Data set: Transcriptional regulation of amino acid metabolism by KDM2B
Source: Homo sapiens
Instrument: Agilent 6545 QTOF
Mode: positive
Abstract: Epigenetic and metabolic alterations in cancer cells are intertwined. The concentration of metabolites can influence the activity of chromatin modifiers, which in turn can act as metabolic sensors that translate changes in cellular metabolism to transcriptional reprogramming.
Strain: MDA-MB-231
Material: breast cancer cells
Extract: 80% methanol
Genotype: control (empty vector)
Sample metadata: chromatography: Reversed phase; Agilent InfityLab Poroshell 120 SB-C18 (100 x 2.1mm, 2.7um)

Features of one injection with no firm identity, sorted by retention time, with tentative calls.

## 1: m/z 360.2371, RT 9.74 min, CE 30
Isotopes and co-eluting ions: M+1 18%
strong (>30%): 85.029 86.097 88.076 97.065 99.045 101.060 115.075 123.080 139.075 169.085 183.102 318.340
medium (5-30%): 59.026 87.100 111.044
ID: Best ion formula, uncertain: C18H34NO6+. Estimated probability 0.83.
Candidates for C18H33NO6 [M+H]+, with the chance of each: 34% C=C(C(=O)C(CC(C)C)NC(=O)OC(C)(C)C)C(OC)(OC)OCC; 66% none of these
Assigned peaks: 85.029: C4H5O2+; 86.097: C5H12N+; 88.076: C4H10NO+; 97.065: C6H9O+; 99.045: C5H7O2+; 101.060: C5H9O2+; 111.044: C6H7O2+; 115.075: C6H11O2+; 123.080: C8H11O+; 139.075: C8H11O2+; 183.102: C10H15O3+ (loss of C8H19NO3)

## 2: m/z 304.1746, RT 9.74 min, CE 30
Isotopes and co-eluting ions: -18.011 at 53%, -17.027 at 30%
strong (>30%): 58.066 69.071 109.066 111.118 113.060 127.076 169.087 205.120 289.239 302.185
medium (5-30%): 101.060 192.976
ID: Best ion formula, uncertain: C14H26NO6+. Estimated probability 0.87.
Assigned peaks: 58.066: C3H8N+; 69.071: C5H9+; 101.060: C5H9O2+; 109.066: C7H9O+ (loss of C7H17NO5); 111.118: C8H15+ (loss of C6H11NO6); 113.060: C6H9O2+ (loss of C8H17NO4); 127.076: C7H11O2+ (loss of C7H15NO4); 169.087: C9H13O3+ (loss of C5H13NO3)

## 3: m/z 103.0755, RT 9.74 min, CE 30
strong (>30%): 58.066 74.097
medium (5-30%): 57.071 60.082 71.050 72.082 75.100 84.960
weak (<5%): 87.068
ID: Best ion formula, uncertain: C5H11O2+.
